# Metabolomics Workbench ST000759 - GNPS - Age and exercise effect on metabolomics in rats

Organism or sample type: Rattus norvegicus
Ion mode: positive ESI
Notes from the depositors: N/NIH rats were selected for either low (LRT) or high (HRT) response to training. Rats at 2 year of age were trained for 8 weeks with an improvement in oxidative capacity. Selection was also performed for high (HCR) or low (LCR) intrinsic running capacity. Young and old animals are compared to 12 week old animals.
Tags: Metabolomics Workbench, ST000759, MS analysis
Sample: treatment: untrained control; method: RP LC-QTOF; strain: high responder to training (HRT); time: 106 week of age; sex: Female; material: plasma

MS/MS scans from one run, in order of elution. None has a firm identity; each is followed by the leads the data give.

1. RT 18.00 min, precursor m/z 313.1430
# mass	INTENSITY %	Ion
313.1427	50	C19H21O4+ precursor
296.1653	3
271.1514	2
253.0073	3
239.0679	3
234.8942	2
226.1479	2
212.1393	3
205.0851	27	C12H13O3+ loss of C7H8O
149.0234	100	C8H5O3+ loss of C11H16O
121.0306	4
91.0552	72	C7H7+
88.1129	2
65.0419	3
ID: Likely Benzyl butyl phthalate, CCCCOC(=O)c1ccccc1C(=O)OCc1ccccc1 or a close isomer (C19H20O4, [M+H]+). (p = 0.80).
Ranked candidates for C19H20O4 [M+H]+: 0.44 Benzyl butyl phthalate, CCCCOC(=O)c1ccccc1C(=O)OCc1ccccc1; 0.56 something else

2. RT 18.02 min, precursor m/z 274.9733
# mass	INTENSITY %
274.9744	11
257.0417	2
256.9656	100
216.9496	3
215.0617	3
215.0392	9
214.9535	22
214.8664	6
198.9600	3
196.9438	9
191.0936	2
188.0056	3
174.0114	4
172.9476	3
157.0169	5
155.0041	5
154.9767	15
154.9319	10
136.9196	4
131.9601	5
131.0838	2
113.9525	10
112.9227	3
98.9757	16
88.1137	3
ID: Likely inorganic or metal-containing ion. (p = 0.80)

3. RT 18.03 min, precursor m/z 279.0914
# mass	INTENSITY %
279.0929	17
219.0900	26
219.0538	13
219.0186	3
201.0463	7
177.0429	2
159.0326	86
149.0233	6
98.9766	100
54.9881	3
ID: Likely metal adduct ion. (p = 0.62)

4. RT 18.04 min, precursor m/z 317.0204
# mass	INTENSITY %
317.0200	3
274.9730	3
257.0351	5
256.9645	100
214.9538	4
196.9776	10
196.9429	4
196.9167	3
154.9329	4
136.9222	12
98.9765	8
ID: Likely inorganic or metal-containing ion. (p = 0.80)

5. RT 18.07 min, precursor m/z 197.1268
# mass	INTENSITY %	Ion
197.1284	100	C10H17N2O2+ precursor
180.0967	3
179.1109	2
179.0704	3
169.8886	3
155.9748	9
155.1128	7
155.0825	29	C7H11N2O2+ loss of C3H6
155.0382	2
154.9084	2
152.9274	8
151.0884	2
141.0915	4	C8H13O2+ loss of C2H4N2
138.0919	3	C8H12NO+ loss of C2H5NO
138.0532	4
137.9035	3
137.1040	6
137.0660	2
136.9204	13
114.9517	4
114.9448	2
113.0736	3
113.0349	27	C4H5N2O2+ loss of C6H12
112.9218	2
109.0731	2
88.1132	3	C5H14N+ loss of C5H3NO2
77.0410	2
72.0478	2
ID: Best ion formula, uncertain: C10H17N2O2+. This scan alone may not settle the call. (p = 0.75)

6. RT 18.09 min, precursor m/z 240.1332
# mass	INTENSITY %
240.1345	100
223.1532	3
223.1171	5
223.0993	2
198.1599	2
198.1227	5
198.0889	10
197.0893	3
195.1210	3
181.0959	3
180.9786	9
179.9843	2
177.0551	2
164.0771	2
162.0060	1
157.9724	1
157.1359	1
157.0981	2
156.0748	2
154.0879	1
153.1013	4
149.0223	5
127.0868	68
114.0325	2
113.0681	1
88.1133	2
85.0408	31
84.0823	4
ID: Precursor loses C3H6 to 198.0889. By mass alone: 85.0408 C3H5N2O+. Formula candidates: C11H18N3O3+ (42% of fragment height).

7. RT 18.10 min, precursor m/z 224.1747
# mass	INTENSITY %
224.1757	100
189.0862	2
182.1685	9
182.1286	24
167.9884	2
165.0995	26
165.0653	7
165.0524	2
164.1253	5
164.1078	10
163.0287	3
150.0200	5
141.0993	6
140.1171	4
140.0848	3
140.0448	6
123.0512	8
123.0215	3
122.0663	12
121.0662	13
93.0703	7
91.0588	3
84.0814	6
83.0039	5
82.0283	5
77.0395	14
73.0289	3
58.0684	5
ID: Precursor loses C3H6 to 182.1286. By mass alone: 164.1078 C10H14NO+, 93.0703 C7H9+, 84.0814 C5H10N+, 82.0283 C4H4NO+. Possible markers: 84.0814 (lysine or pipecolate immonium).

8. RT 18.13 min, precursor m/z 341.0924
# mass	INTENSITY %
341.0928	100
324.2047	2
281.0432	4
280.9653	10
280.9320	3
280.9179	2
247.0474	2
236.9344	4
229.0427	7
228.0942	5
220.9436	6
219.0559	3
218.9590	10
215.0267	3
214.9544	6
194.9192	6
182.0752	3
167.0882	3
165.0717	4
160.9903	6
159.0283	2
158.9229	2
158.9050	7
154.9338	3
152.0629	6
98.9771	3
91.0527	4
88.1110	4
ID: Best ion formula, uncertain: C19H18O4P+.

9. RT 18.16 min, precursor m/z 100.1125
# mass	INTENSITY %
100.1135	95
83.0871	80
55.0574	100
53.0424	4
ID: Ion formula C6H14N+; adduct and structure open.

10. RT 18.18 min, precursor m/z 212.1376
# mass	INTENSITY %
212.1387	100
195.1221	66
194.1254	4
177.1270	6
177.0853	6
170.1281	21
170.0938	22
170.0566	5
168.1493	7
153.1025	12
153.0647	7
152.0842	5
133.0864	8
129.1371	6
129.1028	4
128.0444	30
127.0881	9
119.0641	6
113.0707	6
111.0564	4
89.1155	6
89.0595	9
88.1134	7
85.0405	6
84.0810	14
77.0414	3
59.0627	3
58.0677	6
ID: Best ion formula, uncertain: C10H18N3O2+. The call may need more than this one scan.

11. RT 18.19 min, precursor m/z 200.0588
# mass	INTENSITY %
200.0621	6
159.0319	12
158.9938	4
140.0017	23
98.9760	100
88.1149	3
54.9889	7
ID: Likely calcium adduct ion: CaC7H14NO3+. (p = 0.58)

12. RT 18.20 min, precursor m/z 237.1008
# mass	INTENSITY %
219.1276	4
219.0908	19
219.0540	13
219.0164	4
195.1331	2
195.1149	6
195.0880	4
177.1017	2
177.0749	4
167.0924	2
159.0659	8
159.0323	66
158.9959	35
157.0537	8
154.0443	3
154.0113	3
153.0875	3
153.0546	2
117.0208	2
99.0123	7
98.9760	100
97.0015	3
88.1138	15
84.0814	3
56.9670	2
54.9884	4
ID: Likely metal adduct ion. (p = 0.64)

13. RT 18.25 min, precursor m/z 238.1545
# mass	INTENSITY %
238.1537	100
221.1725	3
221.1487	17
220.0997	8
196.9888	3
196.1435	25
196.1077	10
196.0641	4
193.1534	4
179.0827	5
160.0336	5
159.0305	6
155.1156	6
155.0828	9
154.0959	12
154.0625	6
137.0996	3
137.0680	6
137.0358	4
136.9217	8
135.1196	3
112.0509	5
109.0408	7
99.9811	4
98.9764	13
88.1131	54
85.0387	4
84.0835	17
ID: By mass alone: 88.1131 C5H14N+.

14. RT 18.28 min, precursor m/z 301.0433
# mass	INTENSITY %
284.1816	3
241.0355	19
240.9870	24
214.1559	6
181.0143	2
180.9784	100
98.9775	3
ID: Likely inorganic or metal-containing ion. (p = 0.80)

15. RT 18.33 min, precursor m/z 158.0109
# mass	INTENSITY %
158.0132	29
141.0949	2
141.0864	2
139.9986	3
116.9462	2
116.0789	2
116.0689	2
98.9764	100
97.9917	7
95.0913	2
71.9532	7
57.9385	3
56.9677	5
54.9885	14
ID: Likely inorganic or metal-containing ion. (p = 0.80)

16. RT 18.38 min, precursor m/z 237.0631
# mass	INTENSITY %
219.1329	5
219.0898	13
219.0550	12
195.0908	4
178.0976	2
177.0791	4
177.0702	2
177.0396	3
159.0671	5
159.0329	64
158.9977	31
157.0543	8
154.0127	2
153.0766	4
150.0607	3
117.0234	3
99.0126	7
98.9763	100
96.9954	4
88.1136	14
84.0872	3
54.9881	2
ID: Likely metal adduct ion. (p = 0.56)

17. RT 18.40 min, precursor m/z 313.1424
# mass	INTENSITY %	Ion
313.1442	43	C19H21O4+ precursor
296.1879	2
253.0491	3
239.0664	6
222.1214	2
212.1337	2
205.0853	34	C12H13O3+ loss of C7H8O
170.0958	2
149.0230	100	C8H5O3+ loss of C11H16O
121.0272	3
91.0550	72	C7H7+
ID: Likely Benzyl butyl phthalate, CCCCOC(=O)c1ccccc1C(=O)OCc1ccccc1 or a close isomer (C19H20O4, [M+H]+). (p = 0.81).
Ranked candidates for C19H20O4 [M+H]+: 0.45 Benzyl butyl phthalate, CCCCOC(=O)c1ccccc1C(=O)OCc1ccccc1; 0.55 something else

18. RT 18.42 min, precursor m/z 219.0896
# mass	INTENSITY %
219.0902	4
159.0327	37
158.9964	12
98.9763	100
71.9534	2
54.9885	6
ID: Likely metal adduct ion. (p = 0.71)

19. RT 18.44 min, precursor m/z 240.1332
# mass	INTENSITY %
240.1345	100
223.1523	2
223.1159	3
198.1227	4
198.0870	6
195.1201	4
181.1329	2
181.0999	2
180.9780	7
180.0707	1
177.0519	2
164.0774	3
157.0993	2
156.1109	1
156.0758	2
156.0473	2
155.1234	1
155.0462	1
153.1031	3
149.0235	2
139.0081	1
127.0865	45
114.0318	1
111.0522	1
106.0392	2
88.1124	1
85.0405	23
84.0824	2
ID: Precursor loses C3H6 to 198.0870. Formula candidates: C11H18N3O3+ (45% of fragment height). Top candidate: [M+H]+ of C11H17N3O3. Assuming C11H18N3O3+: main product ions: 198.0870 C8H12N3O3+, 181.1329 C10H17N2O+, 153.1031 C8H13N2O+, 127.0865 C6H11N2O+, 85.0405 C3H5N2O+.
